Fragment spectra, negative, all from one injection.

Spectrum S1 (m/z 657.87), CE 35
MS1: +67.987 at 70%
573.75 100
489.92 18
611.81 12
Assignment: Likely inorganic or metal-containing ion. Estimated probability 0.65. Eluted at 11.2 min.

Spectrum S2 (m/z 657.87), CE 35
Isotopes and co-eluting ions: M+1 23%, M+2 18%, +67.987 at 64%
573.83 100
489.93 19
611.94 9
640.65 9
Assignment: Likely inorganic or metal-containing ion. Estimated probability 0.65. Eluted at 11.2 min.

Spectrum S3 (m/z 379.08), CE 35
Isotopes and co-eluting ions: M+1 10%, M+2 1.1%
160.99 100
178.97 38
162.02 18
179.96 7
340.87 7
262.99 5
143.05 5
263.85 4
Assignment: Likely inorganic or metal-containing ion. Estimated probability 0.65. Eluted at 11.4 min.

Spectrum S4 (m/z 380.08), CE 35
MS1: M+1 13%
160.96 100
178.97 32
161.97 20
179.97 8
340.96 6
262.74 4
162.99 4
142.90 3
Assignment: Likely inorganic or metal-containing ion. Estimated probability 0.65. Eluted at 11.6 min.

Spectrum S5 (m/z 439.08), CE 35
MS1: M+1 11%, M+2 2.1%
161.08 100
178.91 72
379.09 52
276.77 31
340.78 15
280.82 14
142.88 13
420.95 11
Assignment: Likely inorganic or metal-containing ion. Estimated probability 0.65. Eluted at 11.7 min.

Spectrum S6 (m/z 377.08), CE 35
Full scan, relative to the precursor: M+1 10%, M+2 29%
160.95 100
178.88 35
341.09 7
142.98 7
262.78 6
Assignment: Likely inorganic or metal-containing ion. Estimated probability 0.65. Eluted at 11.8 min.

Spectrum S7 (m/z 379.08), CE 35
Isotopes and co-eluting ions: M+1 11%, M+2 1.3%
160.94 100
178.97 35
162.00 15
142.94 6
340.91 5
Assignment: Likely inorganic or metal-containing ion. Estimated probability 0.65. Eluted at 11.9 min.

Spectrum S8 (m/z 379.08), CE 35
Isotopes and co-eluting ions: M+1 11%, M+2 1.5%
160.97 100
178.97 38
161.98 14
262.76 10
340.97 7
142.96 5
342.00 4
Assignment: Likely inorganic or metal-containing ion. Estimated probability 0.65. Eluted at 12.3 min.

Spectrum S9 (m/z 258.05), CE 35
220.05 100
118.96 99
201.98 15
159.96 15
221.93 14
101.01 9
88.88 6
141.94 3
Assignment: Likely inorganic or metal-containing ion. Estimated probability 0.65. The spectrum may be mixed. Eluted at 12.5 min.

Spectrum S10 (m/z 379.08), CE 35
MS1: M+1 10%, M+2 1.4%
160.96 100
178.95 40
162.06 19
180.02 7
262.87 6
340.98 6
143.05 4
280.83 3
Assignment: Likely inorganic or metal-containing ion. Estimated probability 0.65. Eluted at 12.8 min.

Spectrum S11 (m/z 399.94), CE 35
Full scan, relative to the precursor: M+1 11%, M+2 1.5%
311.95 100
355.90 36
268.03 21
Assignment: Likely inorganic or metal-containing ion. Estimated probability 0.65. Eluted at 13.3 min.

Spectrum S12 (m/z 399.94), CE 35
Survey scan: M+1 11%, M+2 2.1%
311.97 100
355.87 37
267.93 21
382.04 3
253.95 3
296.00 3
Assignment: Likely inorganic or metal-containing ion. Estimated probability 0.65. Eluted at 13.3 min.

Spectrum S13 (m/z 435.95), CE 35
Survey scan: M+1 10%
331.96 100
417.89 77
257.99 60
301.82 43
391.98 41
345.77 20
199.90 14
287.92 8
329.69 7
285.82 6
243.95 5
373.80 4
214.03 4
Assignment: Likely inorganic or metal-containing ion. Estimated probability 0.65. Eluted at 13.4 min.

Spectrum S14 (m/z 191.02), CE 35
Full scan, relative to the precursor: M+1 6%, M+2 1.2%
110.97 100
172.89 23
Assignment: Likely inorganic or metal-containing ion. Estimated probability 0.65. Eluted at 13.5 min.

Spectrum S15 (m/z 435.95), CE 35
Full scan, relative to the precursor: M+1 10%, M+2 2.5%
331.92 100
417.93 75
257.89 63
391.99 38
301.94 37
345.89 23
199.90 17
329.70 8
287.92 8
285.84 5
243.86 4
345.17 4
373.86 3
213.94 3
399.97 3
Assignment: Likely inorganic or metal-containing ion. Estimated probability 0.65. Eluted at 13.5 min.

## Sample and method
Listed for the study as a whole: food metagenome, blank sample
MS platform: LTQ-FT (Thermo Fisher Scientific)
Sample: organism: food metagenome; food: Liquid milk
Data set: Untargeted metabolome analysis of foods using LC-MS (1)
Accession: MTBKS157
